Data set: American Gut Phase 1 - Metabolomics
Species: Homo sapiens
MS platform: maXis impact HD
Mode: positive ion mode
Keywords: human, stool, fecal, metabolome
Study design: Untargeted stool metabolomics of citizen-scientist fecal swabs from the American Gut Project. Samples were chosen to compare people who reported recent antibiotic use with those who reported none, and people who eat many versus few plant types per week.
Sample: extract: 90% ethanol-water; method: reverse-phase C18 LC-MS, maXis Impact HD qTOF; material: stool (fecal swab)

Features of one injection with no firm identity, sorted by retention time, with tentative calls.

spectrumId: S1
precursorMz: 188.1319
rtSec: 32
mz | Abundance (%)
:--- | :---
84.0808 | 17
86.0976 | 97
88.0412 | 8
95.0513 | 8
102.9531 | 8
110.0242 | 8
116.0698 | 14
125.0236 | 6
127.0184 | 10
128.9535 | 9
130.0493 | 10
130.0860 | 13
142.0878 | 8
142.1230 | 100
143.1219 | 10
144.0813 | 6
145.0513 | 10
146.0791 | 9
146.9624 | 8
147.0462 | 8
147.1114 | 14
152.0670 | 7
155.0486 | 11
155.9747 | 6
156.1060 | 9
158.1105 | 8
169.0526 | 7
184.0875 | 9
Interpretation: Low-mass fragments fit 144.0813 C10H10N+.

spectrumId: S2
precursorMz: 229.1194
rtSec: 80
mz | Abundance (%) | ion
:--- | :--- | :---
84.0445 | 4 | C4H6NO+
84.0809 | 5 | C5H10N+
86.0963 | 100 | C5H12N+
116.0700 | 9 | 
128.9515 | 9 | 
130.0829 | 5 | 
131.0867 | 4 | 
143.0092 | 4 | 
148.9840 | 4 | 
153.0923 | 7 | C9H13O2+ loss of CH4N2O2
156.0856 | 7 | 
157.0454 | 7 | 
159.9722 | 5 | 
161.0516 | 4 | 
181.9497 | 3 | 
183.1090 | 11 | 
184.1134 | 4 | 
186.9612 | 10 | 
196.1124 | 5 | 
200.0319 | 6 | 
204.9288 | 3 | 
210.9133 | 5 | 
211.1096 | 13 | 
213.9577 | 4 | 
Interpretation: Tentatively Pyroglutamylvaline, CC(C)C(NC(=O)C1CCC(=O)N1)C(=O)O or a related isomer (C10H16N2O4, [M+H]+). A better scan would help confirm this.
Chance of each structure for C10H16N2O4 [M+H]+: 32% Pyroglutamylvaline, CC(C)C(NC(=O)C1CCC(=O)N1)C(=O)O; 68% none of these

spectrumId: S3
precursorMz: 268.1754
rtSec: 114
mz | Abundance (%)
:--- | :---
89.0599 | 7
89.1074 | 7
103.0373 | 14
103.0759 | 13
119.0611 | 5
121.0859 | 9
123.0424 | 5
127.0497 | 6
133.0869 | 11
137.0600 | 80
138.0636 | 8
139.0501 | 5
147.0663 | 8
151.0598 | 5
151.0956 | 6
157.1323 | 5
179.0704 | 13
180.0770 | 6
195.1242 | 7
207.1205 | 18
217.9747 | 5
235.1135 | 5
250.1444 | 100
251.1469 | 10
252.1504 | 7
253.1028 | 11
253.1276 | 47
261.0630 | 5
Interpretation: Low-mass fragments fit 133.0869 C6H13O3+, 121.0859 C5H13O3+, 103.0759 C5H11O2+, 89.1074 C4H13N2+, 89.0599 C4H9O2+.

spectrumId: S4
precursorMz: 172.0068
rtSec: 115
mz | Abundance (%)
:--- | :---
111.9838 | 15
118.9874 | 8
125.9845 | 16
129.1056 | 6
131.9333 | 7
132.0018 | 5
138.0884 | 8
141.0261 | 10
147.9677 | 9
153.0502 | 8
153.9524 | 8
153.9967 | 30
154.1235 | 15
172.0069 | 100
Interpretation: Mass differences fit H2O to 153.9967.

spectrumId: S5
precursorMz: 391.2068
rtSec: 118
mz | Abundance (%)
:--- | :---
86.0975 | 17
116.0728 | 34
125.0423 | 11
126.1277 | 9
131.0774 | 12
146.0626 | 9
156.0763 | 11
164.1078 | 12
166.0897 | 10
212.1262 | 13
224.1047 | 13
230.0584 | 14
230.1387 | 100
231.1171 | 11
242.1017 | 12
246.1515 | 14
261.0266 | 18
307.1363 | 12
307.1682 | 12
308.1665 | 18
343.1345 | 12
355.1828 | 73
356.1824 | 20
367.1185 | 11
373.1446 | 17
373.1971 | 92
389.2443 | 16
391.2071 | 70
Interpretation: Tentative composition C17H31N2O8+. A better scan would help confirm this.

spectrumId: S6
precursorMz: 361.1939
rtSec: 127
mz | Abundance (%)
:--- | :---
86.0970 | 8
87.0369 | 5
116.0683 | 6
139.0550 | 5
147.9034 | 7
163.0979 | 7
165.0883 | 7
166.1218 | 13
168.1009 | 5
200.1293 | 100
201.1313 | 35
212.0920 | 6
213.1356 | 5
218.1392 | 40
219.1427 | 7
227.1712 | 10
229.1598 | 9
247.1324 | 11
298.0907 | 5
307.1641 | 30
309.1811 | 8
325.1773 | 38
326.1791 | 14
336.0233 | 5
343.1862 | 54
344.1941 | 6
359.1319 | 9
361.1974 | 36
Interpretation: Mass differences fit 3 H2O to 307.1641. Low-mass fragments fit 86.0970 C5H12N+.

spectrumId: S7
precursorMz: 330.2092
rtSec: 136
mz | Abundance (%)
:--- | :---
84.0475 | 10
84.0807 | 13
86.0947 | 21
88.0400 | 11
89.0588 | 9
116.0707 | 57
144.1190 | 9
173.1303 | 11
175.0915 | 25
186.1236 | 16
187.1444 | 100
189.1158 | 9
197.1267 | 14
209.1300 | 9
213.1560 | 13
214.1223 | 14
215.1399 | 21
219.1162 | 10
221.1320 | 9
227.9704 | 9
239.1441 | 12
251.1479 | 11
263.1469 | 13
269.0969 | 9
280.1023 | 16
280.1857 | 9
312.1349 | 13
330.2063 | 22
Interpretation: Low-mass fragments fit 116.0707 C5H10NO2+, 88.0400 C3H6NO2+, 84.0807 C5H10N+.

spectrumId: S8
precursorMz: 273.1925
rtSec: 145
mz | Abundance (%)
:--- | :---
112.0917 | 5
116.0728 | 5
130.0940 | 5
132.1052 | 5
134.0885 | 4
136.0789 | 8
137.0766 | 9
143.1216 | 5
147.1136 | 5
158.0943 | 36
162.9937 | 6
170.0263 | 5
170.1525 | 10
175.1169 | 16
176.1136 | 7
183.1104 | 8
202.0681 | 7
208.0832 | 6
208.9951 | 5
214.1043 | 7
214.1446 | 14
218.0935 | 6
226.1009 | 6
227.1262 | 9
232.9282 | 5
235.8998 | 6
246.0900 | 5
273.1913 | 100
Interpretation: Likely formula C12H24N4O3 ([M+H]+, ion C12H25N4O3+).

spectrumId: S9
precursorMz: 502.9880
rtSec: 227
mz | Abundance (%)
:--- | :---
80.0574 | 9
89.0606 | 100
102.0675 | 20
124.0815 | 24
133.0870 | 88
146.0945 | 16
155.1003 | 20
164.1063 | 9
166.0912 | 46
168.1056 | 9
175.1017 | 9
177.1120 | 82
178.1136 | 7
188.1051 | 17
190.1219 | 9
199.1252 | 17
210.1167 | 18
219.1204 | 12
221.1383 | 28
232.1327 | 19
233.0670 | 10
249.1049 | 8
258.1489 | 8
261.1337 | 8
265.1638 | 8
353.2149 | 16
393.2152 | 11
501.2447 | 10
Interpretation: Low-mass fragments fit 133.0870 C6H13O3+, 89.0606 C4H9O2+. Possible markers: 133.0870 (polyethylene glycol unit), 89.0606 (polyethylene glycol unit).

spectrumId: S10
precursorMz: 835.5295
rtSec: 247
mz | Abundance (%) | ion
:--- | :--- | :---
133.0871 | 8 | 
177.1185 | 6 | 
230.0899 | 5 | 
253.1186 | 4 | 
312.1376 | 4 | 
326.2811 | 4 | 
339.0338 | 4 | 
349.2281 | 6 | 
351.1811 | 5 | C19H27O6+
407.2722 | 4 | 
426.2214 | 4 | 
427.1750 | 4 | 
427.2094 | 10 | C23H32NaO6+
427.2593 | 32 | 
428.1949 | 6 | 
428.2411 | 8 | 
428.2678 | 9 | 
429.2621 | 100 | C24H38NaO5+
430.2091 | 6 | 
430.2632 | 23 | 
431.2016 | 4 | 
431.2665 | 6 | 
432.2823 | 4 | 
470.3371 | 5 | 
691.0879 | 4 | 
832.5156 | 5 | 
832.7867 | 5 | 
835.5353 | 9 | precursor
Interpretation: Tentative composition C48H76NaO10+. A better scan would help confirm this.

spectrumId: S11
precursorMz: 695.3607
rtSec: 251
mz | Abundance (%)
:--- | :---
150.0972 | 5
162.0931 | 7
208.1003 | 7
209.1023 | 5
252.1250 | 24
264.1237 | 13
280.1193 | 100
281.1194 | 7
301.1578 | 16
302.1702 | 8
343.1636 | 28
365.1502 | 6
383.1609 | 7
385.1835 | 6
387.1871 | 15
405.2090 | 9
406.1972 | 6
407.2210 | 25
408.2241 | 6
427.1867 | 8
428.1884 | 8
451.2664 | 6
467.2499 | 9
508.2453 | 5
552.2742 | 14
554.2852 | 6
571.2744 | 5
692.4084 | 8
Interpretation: Tentative composition C31H60KO14+. Another ion of the same compound would help confirm this. Much of the strong signal is not assigned to this ion.

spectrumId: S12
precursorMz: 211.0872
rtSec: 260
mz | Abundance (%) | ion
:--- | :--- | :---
87.0443 | 3 | 
113.9755 | 3 | 
167.0633 | 8 | 
169.0768 | 16 | C11H9N2+ loss of C2H2O
170.0777 | 3 | 
170.1935 | 3 | 
179.0002 | 4 | 
183.9079 | 6 | 
186.1738 | 3 | 
193.0757 | 17 | C13H9N2+ loss of H2O
211.0865 | 100 | precursor
Interpretation: Likely formula C13H10N2O ([M+H]+, ion C13H11N2O+). A better scan would help confirm this.
Chance of each structure for C13H10N2O [M+H]+: 37% 1-acetyl beta carboline, CC(=O)c1nccc2c1[nH]c1ccccc12; 63% none of these

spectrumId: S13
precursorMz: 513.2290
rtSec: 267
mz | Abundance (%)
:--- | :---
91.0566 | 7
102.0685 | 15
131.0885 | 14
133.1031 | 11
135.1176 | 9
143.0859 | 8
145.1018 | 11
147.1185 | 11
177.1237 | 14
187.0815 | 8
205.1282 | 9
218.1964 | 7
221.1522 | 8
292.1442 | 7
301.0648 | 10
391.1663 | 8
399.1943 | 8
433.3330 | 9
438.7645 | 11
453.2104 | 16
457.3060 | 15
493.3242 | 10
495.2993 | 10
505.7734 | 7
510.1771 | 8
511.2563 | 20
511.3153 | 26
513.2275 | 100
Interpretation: Mass differences fit C2H4O2 to 453.2104. Low-mass fragments fit 145.1018 C11H13+, 143.0859 C11H11+, 135.1176 C10H15+.

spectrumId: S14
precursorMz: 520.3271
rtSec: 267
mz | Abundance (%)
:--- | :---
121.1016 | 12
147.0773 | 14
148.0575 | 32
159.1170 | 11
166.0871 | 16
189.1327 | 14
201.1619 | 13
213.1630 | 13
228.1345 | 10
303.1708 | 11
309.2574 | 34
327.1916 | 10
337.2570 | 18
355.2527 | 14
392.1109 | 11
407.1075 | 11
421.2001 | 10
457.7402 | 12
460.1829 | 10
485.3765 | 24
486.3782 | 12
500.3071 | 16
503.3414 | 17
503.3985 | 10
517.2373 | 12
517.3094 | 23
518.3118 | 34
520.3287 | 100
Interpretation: Tentative composition C29H46NO7+.

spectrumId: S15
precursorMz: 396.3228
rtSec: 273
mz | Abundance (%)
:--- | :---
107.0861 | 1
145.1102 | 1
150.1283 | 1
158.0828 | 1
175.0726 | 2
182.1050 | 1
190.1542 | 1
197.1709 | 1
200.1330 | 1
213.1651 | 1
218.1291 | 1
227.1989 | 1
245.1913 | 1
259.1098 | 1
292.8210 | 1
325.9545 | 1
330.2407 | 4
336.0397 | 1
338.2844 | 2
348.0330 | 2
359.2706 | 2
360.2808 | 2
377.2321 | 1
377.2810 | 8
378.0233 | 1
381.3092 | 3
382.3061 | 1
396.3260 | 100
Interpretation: Low-mass fragments fit 150.1283 C10H16N+, 107.0861 C8H11+.

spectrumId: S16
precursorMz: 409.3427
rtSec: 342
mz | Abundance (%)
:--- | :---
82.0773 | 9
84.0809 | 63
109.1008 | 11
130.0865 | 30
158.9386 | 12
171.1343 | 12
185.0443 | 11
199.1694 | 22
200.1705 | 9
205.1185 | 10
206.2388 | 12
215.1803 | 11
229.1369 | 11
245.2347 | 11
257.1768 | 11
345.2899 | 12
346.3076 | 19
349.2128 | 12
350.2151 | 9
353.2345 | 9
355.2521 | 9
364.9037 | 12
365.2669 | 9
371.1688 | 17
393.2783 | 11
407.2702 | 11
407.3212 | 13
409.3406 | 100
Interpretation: Low-mass fragments fit 109.1008 C8H13+, 84.0809 C5H10N+. Possible markers: 84.0809 (lysine or pipecolate immonium). Formula candidates: C24H45N2O3+ 0.35.

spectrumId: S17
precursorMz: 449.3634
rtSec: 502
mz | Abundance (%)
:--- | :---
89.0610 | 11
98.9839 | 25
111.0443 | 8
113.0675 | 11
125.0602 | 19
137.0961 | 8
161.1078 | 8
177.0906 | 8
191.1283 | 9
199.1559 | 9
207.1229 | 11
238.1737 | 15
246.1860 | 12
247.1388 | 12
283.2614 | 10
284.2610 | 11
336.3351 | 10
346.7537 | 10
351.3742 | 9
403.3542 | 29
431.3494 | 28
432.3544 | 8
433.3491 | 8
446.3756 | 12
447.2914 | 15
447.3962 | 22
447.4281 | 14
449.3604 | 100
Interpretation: Low-mass fragments fit 161.1078 C10H13N2+, 125.0602 C7H9O2+.

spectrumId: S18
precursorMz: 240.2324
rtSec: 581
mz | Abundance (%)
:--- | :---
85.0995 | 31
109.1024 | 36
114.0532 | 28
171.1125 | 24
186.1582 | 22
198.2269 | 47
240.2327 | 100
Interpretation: Tentative composition C15H30NO+. A better scan would help confirm this.

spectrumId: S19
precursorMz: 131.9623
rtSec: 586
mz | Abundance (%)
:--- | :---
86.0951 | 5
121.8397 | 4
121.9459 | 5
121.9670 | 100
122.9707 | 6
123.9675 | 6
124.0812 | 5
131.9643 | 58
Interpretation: Reads as inorganic or metal-containing ion.

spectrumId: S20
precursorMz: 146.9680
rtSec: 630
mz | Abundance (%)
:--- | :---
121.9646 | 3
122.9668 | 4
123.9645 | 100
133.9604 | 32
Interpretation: Reads as inorganic or metal-containing ion.
